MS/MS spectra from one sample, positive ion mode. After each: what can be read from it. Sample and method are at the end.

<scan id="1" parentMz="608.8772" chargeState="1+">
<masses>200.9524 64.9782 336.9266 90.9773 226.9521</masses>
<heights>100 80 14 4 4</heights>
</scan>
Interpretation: Reads as inorganic or metal-containing ion. RT 13.9 min.

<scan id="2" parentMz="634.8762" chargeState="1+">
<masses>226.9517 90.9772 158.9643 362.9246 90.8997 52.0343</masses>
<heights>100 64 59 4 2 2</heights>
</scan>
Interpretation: Reads as inorganic or metal-containing ion. RT 13.9 min.

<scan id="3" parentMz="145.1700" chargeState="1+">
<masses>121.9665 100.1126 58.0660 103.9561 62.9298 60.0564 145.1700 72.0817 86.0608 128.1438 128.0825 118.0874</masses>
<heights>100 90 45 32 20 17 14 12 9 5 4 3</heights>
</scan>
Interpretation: Likely formula C8H20N2 ([M+H]+, ion C8H21N2+). Some main peaks are unassigned, so the spectrum may be mixed. RT 14.0 min.

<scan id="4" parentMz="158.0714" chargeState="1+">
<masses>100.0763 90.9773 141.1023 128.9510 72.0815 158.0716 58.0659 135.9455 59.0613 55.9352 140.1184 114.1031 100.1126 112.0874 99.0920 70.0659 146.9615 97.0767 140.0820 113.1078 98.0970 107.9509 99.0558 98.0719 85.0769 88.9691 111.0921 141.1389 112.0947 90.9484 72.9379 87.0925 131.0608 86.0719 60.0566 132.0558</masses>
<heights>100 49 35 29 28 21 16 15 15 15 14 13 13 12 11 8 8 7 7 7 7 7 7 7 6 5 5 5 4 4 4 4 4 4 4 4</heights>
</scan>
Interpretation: Ion formula probably C9H8N3+. Another ion of the same compound would help confirm this. Some main peaks are unassigned, so the spectrum may be mixed. RT 14.0 min.

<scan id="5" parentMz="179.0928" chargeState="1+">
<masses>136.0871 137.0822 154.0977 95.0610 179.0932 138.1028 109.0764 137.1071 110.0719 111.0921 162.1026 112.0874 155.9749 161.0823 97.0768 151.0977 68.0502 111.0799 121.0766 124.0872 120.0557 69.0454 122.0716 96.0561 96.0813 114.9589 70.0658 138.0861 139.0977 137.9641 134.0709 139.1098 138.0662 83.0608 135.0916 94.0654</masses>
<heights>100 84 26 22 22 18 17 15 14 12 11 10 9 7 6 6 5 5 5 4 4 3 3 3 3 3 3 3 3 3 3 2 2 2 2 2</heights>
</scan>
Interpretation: Likely formula C8H10N4O ([M+H]+, ion C8H11N4O+). RT 14.1 min.
Fragment ions: 179.0932 C8H11N4O+ (precursor); 161.0823 C8H9N4+ (loss of H2O); 151.0977 C7H11N4+ (loss of CO); 137.0822 C6H9N4+ (loss of C2H2O); 136.0871 C7H10N3+ (loss of HNCO); 121.0766 C7H9N2+ (loss of CH2N2O); 112.0874 C5H10N3+ (loss of C3HNO); 111.0921 C6H11N2+ (loss of C2N2O); 110.0719 C5H8N3+ (loss of C3H3NO); 109.0764 C6H9N2+ (loss of C2H2N2O); 97.0768 C5H9N2+ (loss of C3H2N2O); 95.0610 C5H7N2+ (loss of C3H4N2O); 68.0502 C4H6N+

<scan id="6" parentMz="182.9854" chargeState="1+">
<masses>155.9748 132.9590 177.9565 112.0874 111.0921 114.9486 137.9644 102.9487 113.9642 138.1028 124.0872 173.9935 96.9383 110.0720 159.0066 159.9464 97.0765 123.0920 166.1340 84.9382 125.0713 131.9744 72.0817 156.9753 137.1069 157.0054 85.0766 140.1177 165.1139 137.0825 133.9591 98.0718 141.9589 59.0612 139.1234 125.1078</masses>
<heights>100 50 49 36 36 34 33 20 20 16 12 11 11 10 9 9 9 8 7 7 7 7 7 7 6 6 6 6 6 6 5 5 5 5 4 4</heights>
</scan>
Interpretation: Reads as inorganic or metal-containing ion. RT 14.1 min.

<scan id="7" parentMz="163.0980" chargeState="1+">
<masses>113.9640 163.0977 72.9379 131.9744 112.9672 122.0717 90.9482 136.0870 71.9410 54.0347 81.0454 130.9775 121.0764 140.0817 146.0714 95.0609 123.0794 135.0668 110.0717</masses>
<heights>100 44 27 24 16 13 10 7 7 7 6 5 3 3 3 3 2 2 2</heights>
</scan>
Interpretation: Likely formula C8H10N4 ([M+H]+, ion C8H11N4+). Some main peaks are unassigned, so the spectrum may be mixed. RT 14.1 min.

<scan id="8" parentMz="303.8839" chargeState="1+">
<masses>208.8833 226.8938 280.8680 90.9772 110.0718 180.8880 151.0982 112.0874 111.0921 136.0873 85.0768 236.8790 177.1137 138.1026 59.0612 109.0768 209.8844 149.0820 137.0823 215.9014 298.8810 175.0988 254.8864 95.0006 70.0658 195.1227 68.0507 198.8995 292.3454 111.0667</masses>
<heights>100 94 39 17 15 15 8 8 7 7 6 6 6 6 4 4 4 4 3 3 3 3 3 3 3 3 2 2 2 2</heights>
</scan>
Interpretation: Reads as inorganic or metal-containing ion. RT 14.1 min.

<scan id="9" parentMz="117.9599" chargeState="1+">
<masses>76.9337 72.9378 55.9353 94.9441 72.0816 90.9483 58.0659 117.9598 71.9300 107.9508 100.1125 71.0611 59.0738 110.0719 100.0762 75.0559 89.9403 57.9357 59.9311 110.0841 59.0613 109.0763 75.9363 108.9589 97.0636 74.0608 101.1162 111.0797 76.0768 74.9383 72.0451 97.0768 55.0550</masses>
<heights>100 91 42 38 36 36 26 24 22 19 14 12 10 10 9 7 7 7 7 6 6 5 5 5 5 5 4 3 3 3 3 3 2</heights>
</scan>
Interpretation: Reads as inorganic or metal-containing ion. RT 14.1 min.

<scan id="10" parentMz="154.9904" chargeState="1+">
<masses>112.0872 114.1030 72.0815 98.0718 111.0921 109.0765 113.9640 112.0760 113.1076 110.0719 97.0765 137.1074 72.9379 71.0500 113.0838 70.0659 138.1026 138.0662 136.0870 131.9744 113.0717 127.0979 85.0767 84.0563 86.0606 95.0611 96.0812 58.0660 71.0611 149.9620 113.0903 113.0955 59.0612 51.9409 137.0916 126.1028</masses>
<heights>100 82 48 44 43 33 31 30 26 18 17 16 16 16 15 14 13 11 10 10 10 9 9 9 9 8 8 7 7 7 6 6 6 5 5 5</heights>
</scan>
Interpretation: Unknown. RT 14.1 min.

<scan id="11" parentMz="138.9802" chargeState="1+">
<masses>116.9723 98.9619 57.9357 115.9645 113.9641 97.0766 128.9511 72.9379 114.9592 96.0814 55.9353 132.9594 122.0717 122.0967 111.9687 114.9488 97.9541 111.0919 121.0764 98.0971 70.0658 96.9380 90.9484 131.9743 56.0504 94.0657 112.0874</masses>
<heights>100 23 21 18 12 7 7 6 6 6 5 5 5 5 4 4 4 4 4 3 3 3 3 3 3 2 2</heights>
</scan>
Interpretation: Reads as inorganic or metal-containing ion. RT 14.1 min.

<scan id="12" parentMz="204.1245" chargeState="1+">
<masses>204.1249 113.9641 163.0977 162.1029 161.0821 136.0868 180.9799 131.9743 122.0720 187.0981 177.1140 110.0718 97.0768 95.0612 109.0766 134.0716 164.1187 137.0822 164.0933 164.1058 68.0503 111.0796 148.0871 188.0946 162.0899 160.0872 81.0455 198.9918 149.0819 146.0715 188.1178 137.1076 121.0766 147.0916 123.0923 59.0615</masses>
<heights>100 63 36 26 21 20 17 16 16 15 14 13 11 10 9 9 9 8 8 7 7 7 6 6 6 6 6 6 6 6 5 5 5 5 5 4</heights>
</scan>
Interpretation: Ion formula probably C10H14N5+. This spectrum alone may not be enough to confirm it. RT 14.2 min.
Fragment ions: 204.1249 C10H14N5+ (precursor); 188.0946 C9H10N5+ (loss of CH4); 187.0981 C10H11N4+ (loss of NH3); 164.1187 C9H14N3+ (loss of CN2); 164.0933 C7H10N5+ (loss of C3H4); 163.0977 C8H11N4+ (loss of C2H3N); 162.1029 C9H12N3+ (loss of CH2N2); 161.0821 C8H9N4+ (loss of C2H5N); 160.0872 C9H10N3+ (loss of CH4N2); 149.0819 C7H9N4+ (loss of C3H5N); 148.0871 C8H10N3+ (loss of C2H4N2); 147.0916 C9H11N2+ (loss of CH3N3); 146.0715 C8H8N3+ (loss of C2H6N2); 137.1076 C8H13N2+ (loss of C2HN3); 137.0822 C6H9N4+ (loss of C4H5N); 136.0868 C7H10N3+ (loss of C3H4N2); 134.0716 C7H8N3+ (loss of C3H6N2); 123.0923 C7H11N2+ (loss of C3H3N3); 122.0720 C6H8N3+ (loss of C4H6N2); 121.0766 C7H9N2+ (loss of C3H5N3); 110.0718 C5H8N3+ (loss of C5H6N2); 109.0766 C6H9N2+ (loss of C4H5N3); 97.0768 C5H9N2+; 95.0612 C5H7N2+; 81.0455 C4H5N2+; 68.0503 C4H6N+; 59.0615 C2H7N2+

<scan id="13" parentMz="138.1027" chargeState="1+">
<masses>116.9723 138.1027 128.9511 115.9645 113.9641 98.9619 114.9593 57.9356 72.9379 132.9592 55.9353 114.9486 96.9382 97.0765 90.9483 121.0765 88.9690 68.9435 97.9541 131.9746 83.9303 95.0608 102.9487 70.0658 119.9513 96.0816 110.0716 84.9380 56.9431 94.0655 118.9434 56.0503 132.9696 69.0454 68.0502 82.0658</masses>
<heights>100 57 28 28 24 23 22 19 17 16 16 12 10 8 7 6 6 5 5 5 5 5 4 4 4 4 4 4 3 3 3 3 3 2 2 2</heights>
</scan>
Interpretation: Ion formula probably C7H12N3+. This spectrum alone may not be enough to confirm it. Some main peaks are unassigned, so the spectrum may be mixed. RT 14.2 min.

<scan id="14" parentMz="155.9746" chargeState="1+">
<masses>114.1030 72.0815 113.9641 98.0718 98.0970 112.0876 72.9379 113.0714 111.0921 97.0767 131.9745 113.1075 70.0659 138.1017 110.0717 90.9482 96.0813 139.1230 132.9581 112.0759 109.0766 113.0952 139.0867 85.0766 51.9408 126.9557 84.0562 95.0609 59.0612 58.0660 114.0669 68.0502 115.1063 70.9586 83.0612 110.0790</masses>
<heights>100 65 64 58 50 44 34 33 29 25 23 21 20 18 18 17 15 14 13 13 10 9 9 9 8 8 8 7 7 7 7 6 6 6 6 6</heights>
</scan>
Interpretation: Mass differences fit C2H2O to 113.9641. RT 14.2 min.

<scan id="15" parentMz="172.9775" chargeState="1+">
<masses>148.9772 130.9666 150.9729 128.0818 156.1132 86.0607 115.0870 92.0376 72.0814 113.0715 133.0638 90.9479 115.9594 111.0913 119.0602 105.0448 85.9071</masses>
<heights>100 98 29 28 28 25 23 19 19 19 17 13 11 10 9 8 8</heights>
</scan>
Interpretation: Mass differences fit C2H2O to 130.9666. RT 14.2 min.

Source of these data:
Acquired on: Q Exactive
Sample: run type: blank
Data set: samples run for paper
